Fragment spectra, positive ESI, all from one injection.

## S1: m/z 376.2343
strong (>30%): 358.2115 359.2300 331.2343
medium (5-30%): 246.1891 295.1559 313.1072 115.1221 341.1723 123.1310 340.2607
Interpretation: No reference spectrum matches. No formula scored well. Eluted at 102 s.

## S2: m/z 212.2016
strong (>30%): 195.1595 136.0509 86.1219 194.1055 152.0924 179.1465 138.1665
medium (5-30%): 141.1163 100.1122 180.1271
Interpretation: Best ion formula, uncertain: C13H26NO+. Some main peaks are unassigned, so the spectrum may be mixed. Eluted at 106 s.

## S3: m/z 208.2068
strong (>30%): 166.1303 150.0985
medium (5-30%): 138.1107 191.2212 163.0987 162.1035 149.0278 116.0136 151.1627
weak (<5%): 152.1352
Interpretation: Best ion formula, uncertain: C14H26N+. A better scan would help confirm this. Some main peaks are unassigned, so the spectrum may be mixed. Eluted at 126 s.

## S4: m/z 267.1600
strong (>30%): 169.0868 [C9H13O3+ (C6H10O lost)] 267.1638 193.1708 123.0809 [C8H11O+]
medium (5-30%): 109.0654 [C7H9O+] 121.1017 [C9H13+] 209.0798 163.1125 [C11H15O+] 209.1186 [C12H17O3+ (C3H6O lost)] 125.0973 [C8H13O+]
Interpretation: C15H23O4+; most likely C15H22O4 as [M+H]+. No structure assigned. Estimated probability 0.86. Eluted at 111 s.

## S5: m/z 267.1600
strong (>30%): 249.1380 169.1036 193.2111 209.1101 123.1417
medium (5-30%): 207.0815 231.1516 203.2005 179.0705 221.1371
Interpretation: The ion is C15H23O4+. A better scan would help confirm this. Some main peaks are unassigned, so the spectrum may be mixed. Eluted at 112 s.

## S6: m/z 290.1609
strong (>30%): 169.0866 [C9H13O3+] 227.1286 [C12H19O4+ (CH5NO2 lost)]
medium (5-30%): 127.0758 [C7H11O2+] 185.1181 [C10H17O3+] 273.1328 139.1126 [C9H15O+] 272.1685 101.0599 [C5H9O2+] 167.1073 [C10H15O2+] 186.2098
Interpretation: C13H24NO6+; most likely C13H20O6 as [M+NH4]+. No structure assigned. Estimated probability 0.87. Eluted at 112 s.
Possible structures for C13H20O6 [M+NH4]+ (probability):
  0.05 6,8-dioxotridecanedioic acid, O=C(O)CCCCC(=O)CC(=O)CCCCC(=O)O
  0.03 CCC1CC(=O)OC(C)CC(=O)OC(C)CC(=O)O1
  0.03 CC(C)(CC(=O)CC(=O)CC(C)(C)C(=O)O)C(=O)O (in silico)
  0.89 not listed

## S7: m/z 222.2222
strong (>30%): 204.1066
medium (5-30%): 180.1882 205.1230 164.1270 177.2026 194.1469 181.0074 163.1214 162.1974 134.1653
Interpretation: Best ion formula, uncertain: C15H28N+. Some main peaks are unassigned, so the spectrum may be mixed. Eluted at 111 s.

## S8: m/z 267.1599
strong (>30%): 169.0865 [C9H13O3+ (C6H10O lost)] 193.1709 123.0809 [C8H11O+]
medium (5-30%): 121.1018 [C9H13+] 209.0797 163.1129 [C11H15O+] 125.0966 [C8H13O+] 209.1184 [C12H17O3+ (C3H6O lost)] 109.0654 [C7H9O+] 185.1337 [C14H17+ (CH6O4 lost)]
Interpretation: C15H23O4+; most likely C15H22O4 as [M+H]+. No structure assigned. Estimated probability 0.85. Eluted at 123 s.

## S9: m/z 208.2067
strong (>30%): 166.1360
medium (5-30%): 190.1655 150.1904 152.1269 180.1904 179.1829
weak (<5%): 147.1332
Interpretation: Best ion formula, uncertain: C14H26N+. Some main peaks are unassigned, so the spectrum may be mixed. Eluted at 105 s.

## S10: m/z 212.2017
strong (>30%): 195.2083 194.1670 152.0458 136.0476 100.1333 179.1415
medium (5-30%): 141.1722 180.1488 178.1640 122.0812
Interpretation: Best ion formula, uncertain: C13H26NO+. Some main peaks are unassigned, so the spectrum may be mixed. Eluted at 126 s.

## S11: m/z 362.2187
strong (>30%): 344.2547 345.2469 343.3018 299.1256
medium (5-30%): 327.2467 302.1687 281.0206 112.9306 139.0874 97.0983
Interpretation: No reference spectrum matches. No formula scored well. Fragments with one fitting formula: 139.0874 C7H11N2O+. Eluted at 119 s.

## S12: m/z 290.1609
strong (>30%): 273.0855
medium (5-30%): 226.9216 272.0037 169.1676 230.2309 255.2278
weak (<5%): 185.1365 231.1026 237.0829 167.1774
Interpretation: The ion is C13H24NO6+. A better scan would help confirm this. Some main peaks are unassigned, so the spectrum may be mixed. Eluted at 113 s.

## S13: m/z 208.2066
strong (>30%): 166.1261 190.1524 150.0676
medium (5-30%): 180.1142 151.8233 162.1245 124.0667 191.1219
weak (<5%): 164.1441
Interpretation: Best ion formula, uncertain: C14H26N+. Some main peaks are unassigned, so the spectrum may be mixed. Eluted at 115 s.

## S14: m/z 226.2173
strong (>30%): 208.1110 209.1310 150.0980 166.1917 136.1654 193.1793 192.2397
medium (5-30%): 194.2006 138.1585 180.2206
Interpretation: Best ion formula, uncertain: C14H28NO+. A better scan would help confirm this. Some main peaks are unassigned, so the spectrum may be mixed. Eluted at 120 s.

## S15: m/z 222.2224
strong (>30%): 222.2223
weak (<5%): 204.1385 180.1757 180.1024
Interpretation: Best ion formula, uncertain: C15H28N+. A better scan would help confirm this. Eluted at 134 s.

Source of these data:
Sample origin: Homo sapiens
Mass spectrometer: LTQ Orbitrap Velos
Time: 24 h
Material: cells
Treatment: SARS-CoV-2 infection (USA-WA1/2020)
Strain: HEK293T-ACE2
Study: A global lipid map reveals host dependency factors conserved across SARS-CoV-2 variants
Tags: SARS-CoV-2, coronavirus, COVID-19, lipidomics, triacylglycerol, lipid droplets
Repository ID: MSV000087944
